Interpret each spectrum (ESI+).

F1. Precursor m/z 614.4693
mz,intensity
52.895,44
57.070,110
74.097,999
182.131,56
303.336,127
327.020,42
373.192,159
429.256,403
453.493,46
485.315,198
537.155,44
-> Fragments with one fitting formula: 74.097 C4H12N+. Ranked ion formulas (unconfirmed): C38H65NO3P+ 0.09. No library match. Observed at 6.8 min.

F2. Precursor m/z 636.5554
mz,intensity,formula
57.070,117,C4H9+
74.097,999,C4H12N+
103.955,46,
111.053,47,
303.309,49,
303.341,56,
-> Best ion formula, uncertain: C39H74NO5+. Observed at 7.4 min.

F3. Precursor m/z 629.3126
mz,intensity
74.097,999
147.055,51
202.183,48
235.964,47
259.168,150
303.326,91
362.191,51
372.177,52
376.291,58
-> Fragments with one fitting formula: 147.055 C8H7N2O+, 74.097 C4H12N+. Formula: undetermined. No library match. Observed at 7.8 min.

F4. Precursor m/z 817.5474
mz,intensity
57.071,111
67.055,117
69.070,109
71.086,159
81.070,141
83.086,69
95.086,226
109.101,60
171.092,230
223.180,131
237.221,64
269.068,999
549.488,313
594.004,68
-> Fragments with one fitting formula: 171.092 C11H11N2+, 109.101 C8H13+, 95.086 C7H11+, 83.086 C6H11+, 81.070 C6H9+, 69.070 C5H9+. Formula: undetermined. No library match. Observed at 8.0 min.

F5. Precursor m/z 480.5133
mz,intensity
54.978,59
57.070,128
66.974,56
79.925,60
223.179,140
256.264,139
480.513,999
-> Best ion formula, uncertain: C32H66NO+. Observed at 8.0 min.

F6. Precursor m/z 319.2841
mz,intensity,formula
57.071,498,C4H9+
61.981,40,
71.086,472,C5H11+
85.102,247,C6H13+
89.060,999,
107.070,49,C4H11O3+
133.086,121,
151.096,119,C6H15O4+ (C12H24 lost)
223.178,98,
238.742,45,
265.784,51,
-> C18H39O4+; most likely C18H38O4 as [M+H]+. No structure assigned. Observed at 8.2 min.
Candidates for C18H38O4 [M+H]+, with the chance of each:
  Triethylene Glycol Monododecyl Ether, CCCCCCCCCCCCOCCOCCOCCO (30%)
  not listed (70%)

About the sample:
Sample origin: Pseudomonas donghuensis
Mass spectrometer: Q Exactive HF
Strain: SVBP6
Project: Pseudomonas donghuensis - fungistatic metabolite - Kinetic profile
